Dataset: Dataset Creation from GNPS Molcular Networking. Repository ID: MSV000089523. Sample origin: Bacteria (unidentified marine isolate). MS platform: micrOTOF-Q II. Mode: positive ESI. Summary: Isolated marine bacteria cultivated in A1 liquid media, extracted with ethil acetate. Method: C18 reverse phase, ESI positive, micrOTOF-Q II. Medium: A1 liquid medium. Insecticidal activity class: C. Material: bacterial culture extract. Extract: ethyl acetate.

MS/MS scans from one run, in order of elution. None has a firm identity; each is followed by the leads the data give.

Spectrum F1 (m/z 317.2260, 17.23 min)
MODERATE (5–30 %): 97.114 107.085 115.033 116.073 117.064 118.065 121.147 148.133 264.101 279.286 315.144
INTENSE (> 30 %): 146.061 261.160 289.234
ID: Precursor loses C4H8 to 261.160. By mass alone: 148.133 C7H18NO2+, 117.064 C4H9N2O2+. Formula: undetermined. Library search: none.

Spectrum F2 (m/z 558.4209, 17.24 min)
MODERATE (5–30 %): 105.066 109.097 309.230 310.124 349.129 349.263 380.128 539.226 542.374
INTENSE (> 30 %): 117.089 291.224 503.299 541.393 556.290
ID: Precursor loses NH3 to 541.393. Formula: undetermined. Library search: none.

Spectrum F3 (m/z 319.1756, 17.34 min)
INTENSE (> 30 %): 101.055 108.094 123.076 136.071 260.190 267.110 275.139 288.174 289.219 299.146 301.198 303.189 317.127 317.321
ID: Formula: undetermined. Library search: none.

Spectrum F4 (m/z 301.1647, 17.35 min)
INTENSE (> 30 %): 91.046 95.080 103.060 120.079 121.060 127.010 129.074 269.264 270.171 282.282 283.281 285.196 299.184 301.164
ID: Formula: undetermined. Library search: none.

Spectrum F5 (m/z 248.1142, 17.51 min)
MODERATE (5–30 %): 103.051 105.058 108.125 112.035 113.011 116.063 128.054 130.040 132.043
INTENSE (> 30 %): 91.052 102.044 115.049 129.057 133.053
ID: Formula: undetermined. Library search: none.

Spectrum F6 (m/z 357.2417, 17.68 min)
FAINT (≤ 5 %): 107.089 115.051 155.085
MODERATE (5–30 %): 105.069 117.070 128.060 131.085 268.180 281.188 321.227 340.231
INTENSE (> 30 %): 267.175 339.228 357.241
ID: Tentative composition C23H33O3+. A better scan would help confirm this. Confidence 0.78.
Peaks:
105.069 C8H9+
117.070 C9H9+
131.085 C10H11+
155.085 C12H11+
267.175 C19H23O+
281.188 C20H25O+
339.228 C23H31O2+
357.241 C23H33O3+ (precursor)

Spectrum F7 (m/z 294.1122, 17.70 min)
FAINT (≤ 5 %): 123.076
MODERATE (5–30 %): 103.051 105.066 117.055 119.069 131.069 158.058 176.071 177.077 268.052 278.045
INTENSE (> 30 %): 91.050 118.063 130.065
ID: Formula candidates: C10H20N3O5S+ (74% of fragment height). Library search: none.

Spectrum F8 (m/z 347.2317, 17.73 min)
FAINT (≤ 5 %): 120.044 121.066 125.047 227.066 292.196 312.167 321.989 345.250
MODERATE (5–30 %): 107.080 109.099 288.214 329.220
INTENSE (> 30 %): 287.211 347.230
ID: Precursor loses H2O to 329.220, C2H4O2 to 287.211. Formula: undetermined. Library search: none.

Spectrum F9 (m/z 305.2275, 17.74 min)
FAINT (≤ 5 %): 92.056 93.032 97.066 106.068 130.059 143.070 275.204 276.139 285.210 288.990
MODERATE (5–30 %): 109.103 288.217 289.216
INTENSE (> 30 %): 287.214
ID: Precursor loses H2O to 287.214. By mass alone: 109.103 C8H13+. Formula candidates: C16H34O3P+ (47% of fragment height). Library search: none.

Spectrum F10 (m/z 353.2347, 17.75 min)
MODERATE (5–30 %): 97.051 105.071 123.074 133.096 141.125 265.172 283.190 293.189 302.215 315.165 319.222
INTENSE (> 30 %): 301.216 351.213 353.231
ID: Formula: undetermined. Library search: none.

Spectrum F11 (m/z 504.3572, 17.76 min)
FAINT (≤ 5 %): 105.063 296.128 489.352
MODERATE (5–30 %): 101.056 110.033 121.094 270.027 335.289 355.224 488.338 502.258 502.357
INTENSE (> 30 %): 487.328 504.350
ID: Precursor loses NH3 to 487.328. Formula: undetermined. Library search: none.

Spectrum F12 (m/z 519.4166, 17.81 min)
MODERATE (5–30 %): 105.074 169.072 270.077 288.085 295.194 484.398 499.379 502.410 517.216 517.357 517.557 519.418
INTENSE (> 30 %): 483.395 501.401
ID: Ion C31H55N2O4+, likely [M+H]+ of C31H54N2O4; structure open. A better scan would help confirm this. Confidence 0.90.
Possible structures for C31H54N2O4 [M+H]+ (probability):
0.15 CC(=O)NCCCCCNC(=O)CCC(C)C1CCC2C3CCC4CC(O)CCC4(C)C3CC(O)C12C (in silico)
0.85 none of these
Peaks:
483.395 C31H51N2O2+
501.401 C31H53N2O3+
519.418 C31H55N2O4+ (precursor)

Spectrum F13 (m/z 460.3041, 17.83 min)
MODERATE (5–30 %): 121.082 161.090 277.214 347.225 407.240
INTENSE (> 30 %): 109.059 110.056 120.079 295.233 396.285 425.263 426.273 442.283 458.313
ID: Precursor loses H2O + NH3 to 425.263, CH2O2 + H2O to 396.285. By mass alone: 161.090 C6H13N2O3+. Formula: undetermined. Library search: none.

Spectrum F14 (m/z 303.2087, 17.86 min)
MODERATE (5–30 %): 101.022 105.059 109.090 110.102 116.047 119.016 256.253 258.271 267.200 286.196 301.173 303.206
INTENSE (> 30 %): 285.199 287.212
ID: Precursor loses H2O to 285.199. Formula candidates: C16H32O3P+ (35% of fragment height). If right, neutral C16H31O3P, [M+H]+. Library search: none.

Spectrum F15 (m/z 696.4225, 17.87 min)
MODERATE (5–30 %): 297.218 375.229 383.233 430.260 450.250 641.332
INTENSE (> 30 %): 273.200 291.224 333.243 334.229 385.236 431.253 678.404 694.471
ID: Precursor loses H2O to 678.404. Formula: undetermined. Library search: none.

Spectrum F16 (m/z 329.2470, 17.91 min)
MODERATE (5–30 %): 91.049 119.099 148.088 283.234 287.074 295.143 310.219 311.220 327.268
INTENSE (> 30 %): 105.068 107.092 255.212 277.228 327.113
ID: Tentative composition C22H33O2+. Some main peaks are unassigned, so the spectrum may be mixed.

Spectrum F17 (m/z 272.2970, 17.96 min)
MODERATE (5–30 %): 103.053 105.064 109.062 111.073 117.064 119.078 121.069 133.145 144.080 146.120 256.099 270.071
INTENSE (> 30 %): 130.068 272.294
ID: Formula: undetermined. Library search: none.

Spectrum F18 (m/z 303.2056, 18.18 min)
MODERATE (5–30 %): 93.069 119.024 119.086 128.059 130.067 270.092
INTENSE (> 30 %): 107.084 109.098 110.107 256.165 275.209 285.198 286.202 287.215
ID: Precursor loses CO to 275.209. Formula: undetermined. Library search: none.

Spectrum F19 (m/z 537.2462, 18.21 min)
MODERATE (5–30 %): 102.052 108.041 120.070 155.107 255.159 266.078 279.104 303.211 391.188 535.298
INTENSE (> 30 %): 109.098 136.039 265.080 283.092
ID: Tentative composition C26H37N2O10+. Confidence 0.58.
Peaks:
136.039 C7H6NO2+
155.107 C9H15O2+
255.159 C14H23O4+
265.080 C12H13N2O5+
303.211 C23H27+

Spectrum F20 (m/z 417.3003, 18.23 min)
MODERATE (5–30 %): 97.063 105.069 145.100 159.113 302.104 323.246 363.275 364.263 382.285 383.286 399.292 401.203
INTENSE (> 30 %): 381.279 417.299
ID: Tentative composition C26H41O4+. Confidence 0.72.
Peaks:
97.063 C6H9O+
105.069 C8H9+
145.100 C11H13+
381.279 C26H37O2+
399.292 C26H39O3+
417.299 C26H41O4+ (precursor)

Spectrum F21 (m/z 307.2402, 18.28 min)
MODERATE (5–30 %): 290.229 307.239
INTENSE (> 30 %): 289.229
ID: Tentative composition C16H36O3P+. Confidence 0.66.

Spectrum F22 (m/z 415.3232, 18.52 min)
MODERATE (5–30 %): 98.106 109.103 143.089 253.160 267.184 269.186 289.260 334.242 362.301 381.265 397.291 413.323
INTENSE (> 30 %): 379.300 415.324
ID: Tentative composition C27H43O3+. Confidence 0.69.
Possible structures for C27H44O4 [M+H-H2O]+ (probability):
0.24 Calcitetrol, C=C1C(=CC=C2CCCC3(C)C2CCC3C(C)CCC(O)C(C)(C)O)CC(O)CC1O
0.76 none of these
Peaks:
269.186 C19H25O+
379.300 C27H39O+
415.324 C27H43O3+ (precursor)

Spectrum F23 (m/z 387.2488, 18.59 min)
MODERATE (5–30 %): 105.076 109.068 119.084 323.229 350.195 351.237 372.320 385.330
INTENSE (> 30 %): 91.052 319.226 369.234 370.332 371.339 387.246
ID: Precursor loses H2O to 369.234, CH2O2 + H2O to 323.229. Formula: undetermined. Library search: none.

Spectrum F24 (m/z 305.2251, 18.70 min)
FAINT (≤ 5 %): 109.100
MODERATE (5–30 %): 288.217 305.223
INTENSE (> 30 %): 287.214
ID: Precursor loses H2O to 287.214. Formula candidates: C16H34O3P+ (92% of fragment height); C18H29N2O2+ (92% of fragment height); C15H33N2O2S+ (67% of fragment height). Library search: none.

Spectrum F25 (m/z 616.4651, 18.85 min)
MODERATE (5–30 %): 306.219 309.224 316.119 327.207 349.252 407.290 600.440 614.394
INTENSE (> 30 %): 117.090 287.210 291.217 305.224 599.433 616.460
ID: Precursor loses NH3 to 599.433. Formula candidates: C34H67NO6P+ (96% of fragment height). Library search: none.

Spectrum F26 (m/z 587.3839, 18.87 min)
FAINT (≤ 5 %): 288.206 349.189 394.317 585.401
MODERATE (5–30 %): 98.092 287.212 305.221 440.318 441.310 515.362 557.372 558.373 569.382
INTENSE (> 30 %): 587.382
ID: Precursor loses CH2O to 557.372. Formula: undetermined. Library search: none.

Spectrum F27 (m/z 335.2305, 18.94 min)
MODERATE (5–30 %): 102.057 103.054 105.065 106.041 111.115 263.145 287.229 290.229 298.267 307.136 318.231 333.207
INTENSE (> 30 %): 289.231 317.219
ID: Precursor loses H2O to 317.219. By mass alone: 111.115 C8H15+. Formula: undetermined. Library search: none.

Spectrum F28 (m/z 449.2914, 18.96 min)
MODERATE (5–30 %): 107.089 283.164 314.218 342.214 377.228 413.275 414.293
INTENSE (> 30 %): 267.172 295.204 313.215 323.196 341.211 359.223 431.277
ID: Precursor loses H2O to 431.277. Formula candidates: C27H37N4O2+ (85% of fragment height). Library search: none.

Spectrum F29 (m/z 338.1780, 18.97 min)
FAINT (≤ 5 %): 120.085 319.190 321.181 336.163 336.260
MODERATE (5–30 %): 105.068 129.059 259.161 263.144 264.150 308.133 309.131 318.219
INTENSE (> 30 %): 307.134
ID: Precursor loses CH5N to 307.134, C2H5NO2 to 263.144. Formula candidates: C18H28NO3S+ (68% of fragment height). If right, neutral C18H27NO3S, [M+H]+. Under C18H28NO3S+: assigned ions: 308.133 C16H22NO3S+, 307.134 C17H23O3S+, 263.144 C16H23OS+, 105.068 C8H9+. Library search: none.
